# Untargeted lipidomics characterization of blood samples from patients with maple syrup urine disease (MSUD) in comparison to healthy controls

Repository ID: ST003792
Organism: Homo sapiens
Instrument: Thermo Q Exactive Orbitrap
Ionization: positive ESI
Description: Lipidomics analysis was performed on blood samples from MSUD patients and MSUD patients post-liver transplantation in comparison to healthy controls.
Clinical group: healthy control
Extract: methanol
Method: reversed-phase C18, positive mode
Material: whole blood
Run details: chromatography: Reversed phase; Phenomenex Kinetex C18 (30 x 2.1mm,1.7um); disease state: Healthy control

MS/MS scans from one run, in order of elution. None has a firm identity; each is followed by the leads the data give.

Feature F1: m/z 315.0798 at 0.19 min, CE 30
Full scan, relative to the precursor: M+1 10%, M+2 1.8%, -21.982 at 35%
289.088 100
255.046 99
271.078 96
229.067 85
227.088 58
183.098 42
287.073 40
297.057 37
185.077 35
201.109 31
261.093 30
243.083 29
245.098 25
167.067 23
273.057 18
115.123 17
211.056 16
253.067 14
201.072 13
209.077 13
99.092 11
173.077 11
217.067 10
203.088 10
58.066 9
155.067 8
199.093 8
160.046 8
The ion is C10H16N2NaO8+.

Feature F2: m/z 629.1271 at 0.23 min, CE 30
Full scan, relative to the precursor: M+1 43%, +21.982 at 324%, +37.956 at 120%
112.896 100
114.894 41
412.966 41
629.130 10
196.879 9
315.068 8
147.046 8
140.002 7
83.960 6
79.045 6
Likely inorganic or metal-containing ion.

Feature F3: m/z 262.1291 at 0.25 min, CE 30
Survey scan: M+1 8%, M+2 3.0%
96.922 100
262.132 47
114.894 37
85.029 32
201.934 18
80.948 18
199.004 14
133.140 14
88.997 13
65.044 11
The ion is C11H20NO6+. This scan alone may not settle the call. Much of the strong signal is not assigned to this ion.

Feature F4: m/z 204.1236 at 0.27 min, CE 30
85.029 100 C4H5O2+
100.113 91 C6H14N+
187.079 74
204.124 64 precursor
158.100 32
60.082 22 C3H10N+
81.071 19 C6H9+
138.055 19 C7H8NO2+
145.050 18 C6H9O4+
86.991 15
163.035 15
105.001 11
199.975 10
152.057 10
Ion formula probably C9H18NO4+. The spectrum may be mixed.
Candidates for C9H18NO4 [M]+, with the chance of each: Acetylcarnitine, CC(=O)OC(CC(=O)O)C[N+](C)(C)C 33% | other 67%

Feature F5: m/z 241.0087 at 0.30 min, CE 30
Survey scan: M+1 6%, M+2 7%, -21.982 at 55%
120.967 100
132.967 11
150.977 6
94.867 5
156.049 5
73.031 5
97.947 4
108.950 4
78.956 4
Likely inorganic or metal-containing ion.

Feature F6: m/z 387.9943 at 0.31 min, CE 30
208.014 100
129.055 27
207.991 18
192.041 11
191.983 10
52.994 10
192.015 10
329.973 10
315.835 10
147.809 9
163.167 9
Formula candidates: C8H12N3O11P2+ (65% of fragment height).

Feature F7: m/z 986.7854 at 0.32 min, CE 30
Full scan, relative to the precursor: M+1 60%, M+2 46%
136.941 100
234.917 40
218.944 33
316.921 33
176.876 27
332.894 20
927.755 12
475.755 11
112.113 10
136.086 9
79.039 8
Fragments with one fitting formula: 112.113 C7H14N+, 79.039 C2H7O3+.

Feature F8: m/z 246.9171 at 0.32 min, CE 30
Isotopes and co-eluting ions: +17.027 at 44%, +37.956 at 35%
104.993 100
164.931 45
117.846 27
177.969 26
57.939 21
Likely inorganic or metal-containing ion.

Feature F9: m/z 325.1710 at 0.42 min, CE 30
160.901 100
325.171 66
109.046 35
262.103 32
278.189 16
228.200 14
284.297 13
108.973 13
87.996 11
Ion formula probably C20H22FN2O+. Much of the strong signal is not assigned to this ion. The spectrum may be mixed.

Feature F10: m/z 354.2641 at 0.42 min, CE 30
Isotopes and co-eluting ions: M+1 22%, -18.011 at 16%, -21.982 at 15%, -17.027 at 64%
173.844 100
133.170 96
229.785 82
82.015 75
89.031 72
Ion formula probably C20H36NO4+. Much of the strong signal is not assigned to this ion.

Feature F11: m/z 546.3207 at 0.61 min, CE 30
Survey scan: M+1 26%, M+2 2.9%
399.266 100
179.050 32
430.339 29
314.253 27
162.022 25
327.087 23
Formula candidates: C26H48N3O7S+ (87% of fragment height).

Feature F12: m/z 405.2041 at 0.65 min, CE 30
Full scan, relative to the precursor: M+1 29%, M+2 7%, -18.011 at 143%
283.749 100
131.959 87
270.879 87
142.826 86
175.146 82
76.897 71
Ion formula probably C21H34KO5+. This ion alone may not settle the call. Much of the strong signal is not assigned to this ion.

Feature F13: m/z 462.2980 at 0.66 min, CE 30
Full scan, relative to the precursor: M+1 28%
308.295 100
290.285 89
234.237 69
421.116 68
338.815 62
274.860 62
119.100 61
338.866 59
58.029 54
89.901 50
Ion formula probably C23H45NO6P+. Much of the strong signal is not assigned to this ion.

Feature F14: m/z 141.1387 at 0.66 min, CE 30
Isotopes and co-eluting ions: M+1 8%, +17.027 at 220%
141.139 100 precursor
58.066 63 C3H8N+
91.553 34
72.082 33 C4H10N+
115.735 25
101.148 24
The ion is C8H17N2+. This ion alone may not settle the call.

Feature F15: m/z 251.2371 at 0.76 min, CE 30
59.050 100 C3H7O+
221.943 19
117.091 18
58.051 16
149.046 15
68.042 15
53.940 12
Ion formula probably C17H31O+. This scan alone may not settle the call. The spectrum may be mixed.
Candidates for C17H30O [M+H]+, with the chance of each: CCC(O)C1C2CCC3C2C(C)(C)CCCC31C 12% | CC(C)(O)C1CCCC2C3CCCCC3CCC21 5% | 1,3-bis(2,3-dimethylcyclopentyl)propan-2-one, CC1CCC(CC(=O)CC2CCC(C)C2C)C1C 3% | other 80%

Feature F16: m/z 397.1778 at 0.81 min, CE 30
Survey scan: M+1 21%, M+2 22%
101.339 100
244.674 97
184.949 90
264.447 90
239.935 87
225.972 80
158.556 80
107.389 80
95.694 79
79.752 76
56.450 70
The ion is C22H30KO4+. This ion alone may not settle the call. Much of the strong signal is not assigned to this ion.

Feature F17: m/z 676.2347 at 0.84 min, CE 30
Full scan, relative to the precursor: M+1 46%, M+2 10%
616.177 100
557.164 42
Formula candidates: C43H34NO7+ (87% of fragment height).

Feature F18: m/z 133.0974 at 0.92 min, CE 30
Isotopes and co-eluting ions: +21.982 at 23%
70.066 100 C4H8N+
116.071 67 C5H10NO2+
87.101 26
72.082 11 C4H10N+
115.087 8 C5H11N2O+
105.071 8
Likely formula C5H12N2O2 ([M+H]+, ion C5H13N2O2+). Class: Carboxylic acids and derivatives.
Candidates, with the chance of each: Ornithine, NCCCC(N)C(=O)O as [M+H]+ 30% | Proline, O=C(O)C1CCCN1 as [M+NH4]+ 9% | 2-(1-aminoethylamino)propanoic acid, CC(N)NC(C)C(=O)O as [M+H]+ 4% | other 57%

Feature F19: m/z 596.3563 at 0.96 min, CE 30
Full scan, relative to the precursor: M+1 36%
184.074 100 C5H15NO4P+
118.074 8
225.742 8
299.208 7
76.092 7
Tentatively the lipid PC 20:1;O2 (C28H54NO10P, [M+H]+).
